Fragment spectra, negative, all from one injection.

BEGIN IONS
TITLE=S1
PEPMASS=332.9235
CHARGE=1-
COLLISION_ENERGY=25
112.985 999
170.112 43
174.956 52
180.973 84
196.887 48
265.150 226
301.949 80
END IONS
Reads as inorganic or metal-containing ion. This scan alone may not settle the call. Estimated probability 0.78. Retention time: 15.8 min.

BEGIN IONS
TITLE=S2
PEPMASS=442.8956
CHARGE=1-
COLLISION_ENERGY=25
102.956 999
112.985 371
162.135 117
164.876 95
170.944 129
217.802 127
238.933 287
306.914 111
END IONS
Reads as inorganic or metal-containing ion. Estimated probability 0.80. Retention time: 15.8 min.

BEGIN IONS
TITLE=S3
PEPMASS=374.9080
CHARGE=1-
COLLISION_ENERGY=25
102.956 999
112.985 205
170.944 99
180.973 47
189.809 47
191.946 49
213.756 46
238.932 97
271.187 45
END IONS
Reads as salt cluster ion (C5H5O10ClNa5-). Estimated probability 0.97. Retention time: 15.8 min.

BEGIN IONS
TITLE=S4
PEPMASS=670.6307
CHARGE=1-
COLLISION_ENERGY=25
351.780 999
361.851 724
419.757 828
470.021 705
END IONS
Reads as inorganic or metal-containing ion. Estimated probability 0.65. Retention time: 15.8 min.

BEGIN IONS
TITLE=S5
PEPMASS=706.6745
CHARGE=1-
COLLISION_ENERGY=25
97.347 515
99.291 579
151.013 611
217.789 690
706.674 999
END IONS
Best ion formula, uncertain: C45H88NO4-. Another ion of the same compound would help confirm this. Some main peaks are unassigned, so the spectrum may be mixed. Retention time: 16.0 min.

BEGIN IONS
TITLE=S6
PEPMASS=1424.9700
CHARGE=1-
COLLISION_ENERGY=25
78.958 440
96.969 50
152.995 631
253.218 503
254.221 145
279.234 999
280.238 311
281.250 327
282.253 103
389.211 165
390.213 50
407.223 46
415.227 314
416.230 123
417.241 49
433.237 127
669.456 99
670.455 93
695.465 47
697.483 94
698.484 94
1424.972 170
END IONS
Best ion formula, uncertain: C79H141O17P2-. What was isolated is the M+1 isotope of that ion. Estimated probability 0.71. Retention time: 16.0 min.

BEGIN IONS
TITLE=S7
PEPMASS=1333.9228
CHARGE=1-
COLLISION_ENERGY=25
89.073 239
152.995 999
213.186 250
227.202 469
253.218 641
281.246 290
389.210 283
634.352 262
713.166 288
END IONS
Tentatively the lipid CL 63:2 (C72H136O17P2, [M-H]-). Estimated probability 0.59. Retention time: 16.1 min.
Peak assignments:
m/z 253.218 C16H29O2-
m/z 227.202 C14H27O2-
m/z 213.186 C13H25O2-
m/z 152.995 C3H6O5P-

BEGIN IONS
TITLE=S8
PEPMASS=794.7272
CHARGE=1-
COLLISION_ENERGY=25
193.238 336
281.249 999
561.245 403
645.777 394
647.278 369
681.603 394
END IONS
Best ion formula, uncertain: C49H96NO6-. Some main peaks are unassigned, so the spectrum may be mixed. Retention time: 16.2 min.

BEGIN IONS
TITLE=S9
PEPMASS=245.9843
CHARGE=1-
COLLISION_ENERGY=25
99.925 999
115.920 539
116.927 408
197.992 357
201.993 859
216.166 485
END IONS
Reads as inorganic or metal-containing ion. Estimated probability 0.80. Retention time: 16.2 min.

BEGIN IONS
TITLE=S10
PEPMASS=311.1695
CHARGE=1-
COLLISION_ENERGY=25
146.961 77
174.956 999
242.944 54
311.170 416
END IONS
Best ion formula, uncertain: C17H27O3S-. This spectrum alone may not be enough to confirm it. Some main peaks are unassigned, so the spectrum may be mixed. The spectrum may be mixed. Retention time: 16.3 min.

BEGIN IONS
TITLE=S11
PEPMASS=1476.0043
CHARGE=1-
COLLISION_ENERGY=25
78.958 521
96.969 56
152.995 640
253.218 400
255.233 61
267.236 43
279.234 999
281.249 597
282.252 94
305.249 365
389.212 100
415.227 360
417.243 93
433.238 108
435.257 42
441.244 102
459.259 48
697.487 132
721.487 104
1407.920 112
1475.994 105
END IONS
Best ion formula, uncertain: C83H145O17P2-. This scan alone may not settle the call. Estimated probability 0.78. Retention time: 16.3 min.
Peak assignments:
m/z 1475.994 precursor
m/z 441.244 C30H33O3-
m/z 417.243 C21H38O6P-
m/z 415.227 C21H36O6P-
m/z 389.212 C19H34O6P-
m/z 305.249 C20H33O2-
m/z 281.249 C18H33O2-
m/z 279.234 C18H31O2-
m/z 255.233 C16H31O2-
m/z 253.218 C16H29O2-
m/z 152.995 C3H6O5P-
m/z 96.969 H2O4P-

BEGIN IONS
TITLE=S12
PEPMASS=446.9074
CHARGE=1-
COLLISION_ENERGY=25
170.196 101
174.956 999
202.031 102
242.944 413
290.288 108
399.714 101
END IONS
Reads as inorganic or metal-containing ion. Estimated probability 0.65. Retention time: 16.3 min.

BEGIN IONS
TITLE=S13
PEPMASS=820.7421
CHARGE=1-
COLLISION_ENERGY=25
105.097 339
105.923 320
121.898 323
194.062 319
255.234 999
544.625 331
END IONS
Best ion formula, uncertain: C51H98NO6-. This scan alone may not settle the call. Retention time: 16.4 min.

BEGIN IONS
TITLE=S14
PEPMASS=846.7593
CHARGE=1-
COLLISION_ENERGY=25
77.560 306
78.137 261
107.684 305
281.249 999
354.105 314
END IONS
Best ion formula, uncertain: C53H100NO6-. This scan alone may not settle the call. Retention time: 16.4 min.

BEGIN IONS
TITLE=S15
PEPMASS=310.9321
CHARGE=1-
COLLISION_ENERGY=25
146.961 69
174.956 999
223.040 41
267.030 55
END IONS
Reads as inorganic or metal-containing ion. Estimated probability 0.80. Retention time: 16.6 min.

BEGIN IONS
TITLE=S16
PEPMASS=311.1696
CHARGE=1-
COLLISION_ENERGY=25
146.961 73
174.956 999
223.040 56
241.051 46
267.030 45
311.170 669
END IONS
Best ion formula, uncertain: C17H27O3S-. This spectrum alone may not be enough to confirm it. Some main peaks are unassigned, so the spectrum may be mixed. The spectrum may be mixed. Retention time: 16.6 min.

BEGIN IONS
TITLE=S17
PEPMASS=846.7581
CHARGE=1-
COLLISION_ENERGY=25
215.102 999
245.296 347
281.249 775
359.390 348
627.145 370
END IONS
Best ion formula, uncertain: C53H100NO6-. This scan alone may not settle the call. Some main peaks are unassigned, so the spectrum may be mixed. Retention time: 16.6 min.

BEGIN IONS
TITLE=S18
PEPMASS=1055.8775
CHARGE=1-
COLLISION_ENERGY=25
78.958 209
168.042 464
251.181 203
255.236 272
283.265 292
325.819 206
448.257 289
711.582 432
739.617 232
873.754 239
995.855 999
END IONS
Mass differences fit C2H4O2 to 995.855. No formula scored well. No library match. Retention time: 16.9 min.

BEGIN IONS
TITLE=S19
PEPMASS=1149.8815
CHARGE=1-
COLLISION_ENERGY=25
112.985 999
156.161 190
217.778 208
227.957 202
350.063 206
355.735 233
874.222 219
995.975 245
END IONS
Best ion formula, uncertain: C64H123N2NaO11P-. Another ion of the same compound would help confirm this. Estimated probability 0.75. Retention time: 16.9 min.
Peak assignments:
m/z 112.985 C2H2NaO4-

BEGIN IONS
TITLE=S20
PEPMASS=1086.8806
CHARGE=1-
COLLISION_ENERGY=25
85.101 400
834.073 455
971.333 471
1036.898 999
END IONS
Best ion formula, uncertain: C70H117O8-. What was isolated is the M+1 isotope of that ion. Retention time: 17.1 min.

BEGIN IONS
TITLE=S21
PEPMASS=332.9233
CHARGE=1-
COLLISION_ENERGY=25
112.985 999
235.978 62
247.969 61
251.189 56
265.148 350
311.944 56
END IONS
Reads as inorganic or metal-containing ion. Estimated probability 0.65. Retention time: 17.2 min.

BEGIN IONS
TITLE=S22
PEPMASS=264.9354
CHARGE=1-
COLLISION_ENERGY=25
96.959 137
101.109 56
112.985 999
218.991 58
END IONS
Reads as inorganic or metal-containing ion. Estimated probability 0.65. The spectrum may be mixed. Retention time: 17.2 min.

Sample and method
Sample origin: Homo sapiens
Acquired on: ABI Sciex 6600 TripleTOF
Preparation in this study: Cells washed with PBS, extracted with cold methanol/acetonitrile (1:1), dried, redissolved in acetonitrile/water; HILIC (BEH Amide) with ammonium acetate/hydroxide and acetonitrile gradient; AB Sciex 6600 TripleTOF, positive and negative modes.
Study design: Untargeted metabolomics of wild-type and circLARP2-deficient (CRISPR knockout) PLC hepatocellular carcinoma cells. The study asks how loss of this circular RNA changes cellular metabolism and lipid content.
Sample: material: Cultured cells; strain: PLC/PRF/5 (PLC) hepatocellular carcinoma cell line; genotype: wild type; chromatography: HILIC; ACQUITY UPLC BEH Amide (100 x 2.1mm,1.7um)
Data set: A Mammalian Conserved Circular RNA CircLARP2 Regulates Hepatocellular Carcinoma Metastasis and Lipid Metabolism (Part 1)
Repository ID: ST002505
